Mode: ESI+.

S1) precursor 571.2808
strong (>30%): 166.086 [C9H12NO2+] 251.176 [C14H23N2O2+]
medium (5-30%): 135.044 [C8H7O2+] 486.191 [C29H28NO6+ (loss of C5H11N)] 252.179 331.096 [C21H15O4+] 167.089 458.197 [C28H28NO5+ (loss of C6H11NO)] 571.279 [C34H39N2O6+ precursor] 112.075 [C6H10NO+]
Result: Ion C34H39N2O6+, likely [M+H]+ of C34H38N2O6; structure open. Retention 435 s.
Ranked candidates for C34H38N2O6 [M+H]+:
- O=C(C1C(C=Cc2ccc3c(c2)OCO3)C(C=Cc2ccc3c(c2)OCO3)C1C(=O)N1CCCCC1)N1CCCCC1 0.18
- O=C(C1C(C=CC=Cc2ccc3c(c2)OCO3)C(c2ccc3c(c2)OCO3)C1C(=O)N1CCCCC1)N1CCCCC1 (in silico) 0.05
- other 0.77

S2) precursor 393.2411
strong (>30%): 155.011 [C3H8O5P+]
medium (5-30%): 98.985 [H4O4P+] 135.045 [C8H7O2+] 345.224 346.229 136.046 95.086 [C7H11+] 109.101 [C8H13+]
weak (<5%): 223.191 344.225
Result: Composition C19H38O6P+; not identified further. A better scan would help confirm this. Retention 443 s.

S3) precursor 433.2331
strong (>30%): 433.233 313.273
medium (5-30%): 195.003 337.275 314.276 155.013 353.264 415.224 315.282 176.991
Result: Composition C19H39NaO7P+; not identified further. Retention 445 s.

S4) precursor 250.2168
strong (>30%): 250.217 [C16H28NO+ precursor]
medium (5-30%): 98.060 [C5H8NO+ (loss of C11H20)] 124.076 [C7H10NO+ (loss of C9H18)] 150.090 [C9H12NO+ (loss of C7H16)] 81.035 152.107 [C9H14NO+ (loss of C7H14)] 95.050 [C6H7O+ (loss of C10H21N)] 110.096 [C7H12N+ (loss of C9H16O)] 222.224
weak (<5%): 138.092 [C8H12NO+ (loss of C8H16)]
Result: Tentatively the lipid FA 12:2 amide of pyrrolidine (C16H27NO, [M+H]+). Retention 448 s.

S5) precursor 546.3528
strong (>30%): 487.280 [C23H45NaO7P+ (loss of C3H9N)]
medium (5-30%): 488.283 546.357 [C26H54NNaO7P+ precursor] 104.107 [C5H14NO+] 341.306 [C21H41O3+] 146.981 [C2H5NaO4P+] 184.074
weak (<5%): 247.208 86.098 342.309
Result: Tentatively the lipid LPC 18:0 (C26H54NO7P, [M+Na]+). Retention 460 s.

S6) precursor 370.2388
strong (>30%): 135.044 [C8H7O2+] 370.238 [C23H32NO3+ precursor]
medium (5-30%): 161.060 [C10H9O2+] 248.200 [C16H26NO+ (loss of C7H6O2)] 131.049 [C9H7O+] 98.099 285.146 112.075 159.046 138.092 [C8H12NO+]
Result: Ion C23H32NO3+, likely [M+H]+ of C23H31NO3; structure open. Likely class: Benzodioxoles. A better scan would help confirm this. Retention 471 s.
Ranked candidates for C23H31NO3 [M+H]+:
- O=C(CCC=CCCCCC=Cc1ccc2c(c1)OCO2)N1CCCCC1 (in silico) 0.12
- other 0.88

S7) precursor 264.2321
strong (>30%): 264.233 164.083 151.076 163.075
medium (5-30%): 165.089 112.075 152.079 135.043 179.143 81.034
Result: Composition C17H30NO+; not identified further. A better scan would help confirm this. Retention 474 s.

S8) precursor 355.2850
strong (>30%): 263.237 [C18H31O+ (loss of C3H8O3)] 95.086 [C7H11+] 245.226 [C18H29+ (loss of C3H10O4)] 109.101 [C8H13+] 81.070 [C6H9+] 147.117 [C11H15+] 133.101 [C10H13+] 123.117 [C9H15+] 161.132 [C12H17+ (loss of C9H22O4)] 121.101 [C9H13+]
Result: Ion C21H39O4+, likely [M+H]+ of C21H38O4; structure open. Retention 489 s.

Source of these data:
Source given for the study: food metagenome
Instrument: maXis
Sample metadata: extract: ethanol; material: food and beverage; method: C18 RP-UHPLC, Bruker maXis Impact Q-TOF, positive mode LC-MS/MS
Data set: Global Foodomics dataset 3500
Keywords: food
